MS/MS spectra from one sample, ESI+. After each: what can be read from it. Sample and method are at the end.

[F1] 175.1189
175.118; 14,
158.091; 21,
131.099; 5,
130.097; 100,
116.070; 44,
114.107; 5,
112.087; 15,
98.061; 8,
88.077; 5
[M+H]+ of C6H14N4O2, probably Arginine, NC(N)=NCCCC(N)C(=O)O. RT = 0.4 min.
Possible structures for C6H14N4O2 [M+H]+ (probability): Arginine, NC(N)=NCCCC(N)C(=O)O: 0.90; other: 0.10
Peak assignments: 175.118 = precursor; 158.091 = C6H12N3O2+ loss of NH3; 130.097 = C5H12N3O+ loss of CH3NO; 116.070 = C5H10NO2+ (*CCCC(N)C(=O)O); 112.087 = C5H10N3+ loss of CH5NO2

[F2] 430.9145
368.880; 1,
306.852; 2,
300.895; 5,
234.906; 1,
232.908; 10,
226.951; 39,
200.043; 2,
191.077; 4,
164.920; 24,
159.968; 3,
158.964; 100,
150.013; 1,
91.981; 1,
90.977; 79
Reads as salt cluster ion (C6H6O12Na7+). RT = 0.5 min

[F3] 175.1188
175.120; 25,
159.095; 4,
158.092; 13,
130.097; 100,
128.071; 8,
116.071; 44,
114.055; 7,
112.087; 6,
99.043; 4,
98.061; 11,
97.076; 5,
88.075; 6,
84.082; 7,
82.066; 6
[M+H]+ of C6H14N4O2, probably Arginine, NC(N)=NCCCC(N)C(=O)O. RT = 0.5 min.
Possible structures for C6H14N4O2 [M+H]+ (probability): Arginine, NC(N)=NCCCC(N)C(=O)O: 0.90; other: 0.10
Peak assignments: 175.120 = precursor; 158.092 = C6H12N3O2+ loss of NH3; 130.097 = C5H12N3O+ loss of CH3NO; 116.071 = C5H10NO2+ (*CCCC(N)C(=O)O); 114.055 = C5H8NO2+ loss of CH7N3; 112.087 = C5H10N3+ loss of CH5NO2; 97.076 = C5H9N2+ loss of CH6N2O2; 88.075 = C4H10NO+ loss of C2H5N3O; 82.066 = C5H8N+ loss of CH7N3O2

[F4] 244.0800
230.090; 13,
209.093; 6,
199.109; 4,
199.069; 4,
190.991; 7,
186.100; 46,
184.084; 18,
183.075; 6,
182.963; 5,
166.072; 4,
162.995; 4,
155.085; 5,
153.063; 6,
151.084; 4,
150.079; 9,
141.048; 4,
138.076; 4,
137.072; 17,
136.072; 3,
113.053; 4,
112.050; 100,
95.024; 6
By mass alone: 155.085 C12H11+, 112.050 C4H6N3O+, 95.024 C4H3N2O+. RT = 0.6 min

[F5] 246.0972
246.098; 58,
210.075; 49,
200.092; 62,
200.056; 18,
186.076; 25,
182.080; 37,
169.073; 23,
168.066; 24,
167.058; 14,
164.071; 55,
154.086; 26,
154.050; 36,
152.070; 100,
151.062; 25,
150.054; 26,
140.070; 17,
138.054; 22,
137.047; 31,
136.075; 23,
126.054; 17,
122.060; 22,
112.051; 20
Tentatively Mycosporine glycine, COC1=C(NCC(=O)O)CC(O)(CO)CC1=O (C10H15NO6, [M+H]+). RT = 0.8 min.
Possible structures for C10H15NO6 [M+H]+ (probability): Mycosporine glycine, COC1=C(NCC(=O)O)CC(O)(CO)CC1=O: 0.56; other: 0.44
Peak assignments: 246.098 = precursor; 210.075 = C10H12NO4+ loss of 2 H2O; 200.092 = C9H14NO4+ loss of CH2O2; 200.056 = C8H10NO5+ loss of C2H6O; 186.076 = C8H12NO4+ loss of C2H4O2; 182.080 = C9H12NO3+ loss of CH2O2 + H2O; 169.073 = C8H11NO3+•; 168.066 = C8H10NO3+ loss of C2H6O3; 167.058 = C8H9NO3+•; 164.071 = C9H10NO2+ loss of CH6O4; 154.086 = C8H12NO2+ loss of C2H4O4; 154.050 = C7H8NO3+ loss of C3H8O3; 152.070 = C8H10NO2+ loss of C2H6O4; 150.054 = C8H8NO2+ loss of C2H8O4; 140.070 = C7H10NO2+ loss of C3H6O4; 137.047 = C7H7NO2+•; 136.075 = C8H10NO+ loss of C2H6O5; 122.060 = C7H8NO+ loss of C3H8O5

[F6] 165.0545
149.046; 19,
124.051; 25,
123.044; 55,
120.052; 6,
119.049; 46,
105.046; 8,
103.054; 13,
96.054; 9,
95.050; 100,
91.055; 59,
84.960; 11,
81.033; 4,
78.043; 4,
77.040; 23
Tentative composition C9H9O3+. A better scan would help confirm this. RT = 0.8 min.
Peak assignments: 123.044 = C7H7O2+ loss of C2H2O; 119.049 = C8H7O+ loss of CH2O2; 103.054 = C8H7+ loss of CH2O3; 95.050 = C6H7O+ loss of C3H2O2; 91.055 = C7H7+ loss of C2H2O3; 81.033 = C5H5O+ loss of C4H4O2; 77.040 = C6H5+ loss of C3H4O3

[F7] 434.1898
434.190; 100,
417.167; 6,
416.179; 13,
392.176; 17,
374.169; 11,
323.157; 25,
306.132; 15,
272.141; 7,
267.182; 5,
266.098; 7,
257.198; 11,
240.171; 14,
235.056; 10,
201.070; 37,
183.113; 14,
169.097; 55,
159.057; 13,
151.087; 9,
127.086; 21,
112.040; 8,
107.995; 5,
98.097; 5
Tentative composition C17H32N5O4S2+. A better scan would help confirm this. RT = 1.7 min.
Peak assignments: 434.190 = precursor; 416.179 = C17H30N5O3S2+ loss of H2O; 374.169 = C15H28N5O2S2+ loss of C2H4O2; 323.157 = C12H27N4O2S2+ loss of C5H5NO2; 267.182 = C13H23N4O2+ loss of C4H9NO2S2; 266.098 = C14H18O3S+•; 257.198 = C12H25N4O2+ loss of C5H7NO2S2; 240.171 = C12H22N3O2+ loss of C5H10N2O2S2; 235.056 = C8H15N2O2S2+ loss of C9H17N3O2; 183.113 = C9H15N2O2+; 169.097 = C8H13N2O2+; 151.087 = C8H11N2O+; 127.086 = C6H11N2O+; 112.040 = C5H6NO2+; 98.097 = C6H12N+

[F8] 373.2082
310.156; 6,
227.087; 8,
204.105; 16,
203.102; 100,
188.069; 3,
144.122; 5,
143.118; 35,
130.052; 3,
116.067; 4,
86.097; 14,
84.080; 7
Tentative composition C16H29N4O6+. Another ion of the same compound would help confirm this. RT = 3.1 min.
Peak assignments: 203.102 = C8H15N2O4+ loss of C8H14N2O2; 143.118 = C7H15N2O+; 86.097 = C5H12N+; 84.080 = C5H10N+

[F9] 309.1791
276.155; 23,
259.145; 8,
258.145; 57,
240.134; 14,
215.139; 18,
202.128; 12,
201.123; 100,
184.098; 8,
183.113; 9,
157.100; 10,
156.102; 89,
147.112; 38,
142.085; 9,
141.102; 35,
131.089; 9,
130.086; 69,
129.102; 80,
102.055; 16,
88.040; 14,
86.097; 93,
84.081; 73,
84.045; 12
By mass alone: 156.102 C8H14NO2+, 147.112 C6H15N2O2+, 141.102 C7H13N2O+, 130.086 C6H12NO2+, 129.102 C6H13N2O+, 102.055 C4H8NO2+, 86.097 C5H12N+, 84.081 C5H10N+. RT = 3.3 min

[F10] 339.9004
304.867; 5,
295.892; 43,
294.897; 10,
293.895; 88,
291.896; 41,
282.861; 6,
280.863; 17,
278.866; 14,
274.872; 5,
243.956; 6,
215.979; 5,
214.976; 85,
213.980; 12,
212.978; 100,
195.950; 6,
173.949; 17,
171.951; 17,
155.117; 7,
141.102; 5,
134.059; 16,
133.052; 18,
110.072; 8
Likely inorganic or metal-containing ion. RT = 3.3 min

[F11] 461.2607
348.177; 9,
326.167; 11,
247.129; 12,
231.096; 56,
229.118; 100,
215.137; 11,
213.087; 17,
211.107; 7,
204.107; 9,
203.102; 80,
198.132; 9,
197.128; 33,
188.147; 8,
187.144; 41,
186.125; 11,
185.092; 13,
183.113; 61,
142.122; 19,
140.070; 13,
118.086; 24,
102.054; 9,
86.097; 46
Tentative composition C20H37N4O8+. RT = 3.3 min.
Possible structures for C20H36N4O8 [M+H]+ (probability): CC(C)CC(N)C(=O)NC(C(=O)NC(CCC(=O)O)C(=O)NC(C(=O)O)C(C)C)C(C)O (in silico): 0.11; CCC(C)C(N)C(=O)NC(C(=O)NC(CCC(=O)O)C(=O)NC(C(=O)O)C(C)C)C(C)O (in silico): 0.03; other: 0.86
Peak assignments: 348.177 = C14H26N3O7+ loss of C6H11NO; 247.129 = C10H19N2O5+; 229.118 = C10H17N2O4+; 213.087 = C9H13N2O4+; 211.107 = C10H15N2O3+; 203.102 = C8H15N2O4+; 197.128 = C10H17N2O2+; 187.144 = C9H19N2O2+; 185.092 = C8H13N2O3+; 183.113 = C9H15N2O2+; 142.122 = C8H16NO+; 140.070 = C7H10NO2+; 118.086 = C5H12NO2+; 102.054 = C4H8NO2+; 86.097 = C5H12N+

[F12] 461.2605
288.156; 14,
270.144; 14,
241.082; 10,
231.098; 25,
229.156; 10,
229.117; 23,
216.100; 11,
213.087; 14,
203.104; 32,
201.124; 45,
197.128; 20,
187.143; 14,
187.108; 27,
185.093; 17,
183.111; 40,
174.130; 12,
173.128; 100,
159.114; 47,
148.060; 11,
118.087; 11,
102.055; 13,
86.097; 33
Ion C20H37N4O8+, likely [M+H]+ of C20H36N4O8; structure open. A better scan would help confirm this. RT = 3.4 min.
Possible structures for C20H36N4O8 [M+H]+ (probability): CC(C)CC(NC(=O)C(CCC(=O)O)NC(=O)C(NC(=O)C(N)C(C)C)C(C)O)C(=O)O (in silico): 0.08; CCC(C)C(NC(=O)C(CCC(=O)O)NC(=O)C(NC(=O)C(N)C(C)C)C(C)O)C(=O)O (in silico): 0.06; other: 0.86
Peak assignments: 288.156 = C12H22N3O5+ loss of C8H15NO3; 270.144 = C12H20N3O4+ loss of C8H17NO4; 241.082 = C10H13N2O5+; 231.098 = C9H15N2O5+; 229.156 = C14H19N3+•; 229.117 = C10H17N2O4+; 213.087 = C9H13N2O4+; 203.104 = C8H15N2O4+; 201.124 = C9H17N2O3+; 197.128 = C10H17N2O2+; 187.108 = C8H15N2O3+; 173.128 = C8H17N2O2+; 148.060 = C5H10NO4+; 118.087 = C5H12NO2+; 102.055 = C4H8NO2+; 86.097 = C5H12N+

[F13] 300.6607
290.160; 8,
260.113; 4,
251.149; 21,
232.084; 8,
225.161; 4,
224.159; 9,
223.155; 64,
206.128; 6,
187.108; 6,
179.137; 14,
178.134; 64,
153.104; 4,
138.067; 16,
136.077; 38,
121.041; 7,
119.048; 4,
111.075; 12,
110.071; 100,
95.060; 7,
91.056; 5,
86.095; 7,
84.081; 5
By mass alone: 95.060 C5H7N2+. RT = 3.5 min

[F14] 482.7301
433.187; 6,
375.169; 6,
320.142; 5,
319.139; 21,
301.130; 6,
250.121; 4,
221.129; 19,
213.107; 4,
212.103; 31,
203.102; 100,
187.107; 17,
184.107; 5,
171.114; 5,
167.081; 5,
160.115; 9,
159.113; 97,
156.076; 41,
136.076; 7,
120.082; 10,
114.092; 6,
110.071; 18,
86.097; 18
By mass alone: 159.113 C7H15N2O2+, 136.076 C8H10NO+, 114.092 C6H12NO+, 110.071 C5H8N3+. RT = 3.8 min

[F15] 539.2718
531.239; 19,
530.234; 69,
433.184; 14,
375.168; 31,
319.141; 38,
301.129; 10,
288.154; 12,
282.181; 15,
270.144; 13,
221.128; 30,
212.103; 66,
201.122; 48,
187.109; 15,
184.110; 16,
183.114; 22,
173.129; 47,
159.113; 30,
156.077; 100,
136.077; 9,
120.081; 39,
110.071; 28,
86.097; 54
By mass alone: 159.113 C7H15N2O2+, 156.077 C6H10N3O2+, 120.081 C8H10N+, 110.071 C5H8N3+, 86.097 C5H12N+. RT = 4.1 min

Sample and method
Organism or sample type: Kyphosus vaigiensis
Mass spectrometer: maXis
Preparation in this study: Gut section extracts analysed by untargeted LC-MS/MS on a maXis qTOF instrument; extraction blanks included.
Material: gut (foregut or midgut)
Treatment: Gracilaria diet
Setting: farmed
Project: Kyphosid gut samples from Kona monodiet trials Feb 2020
Keywords: fish, seaweed, digestion, metabolomics
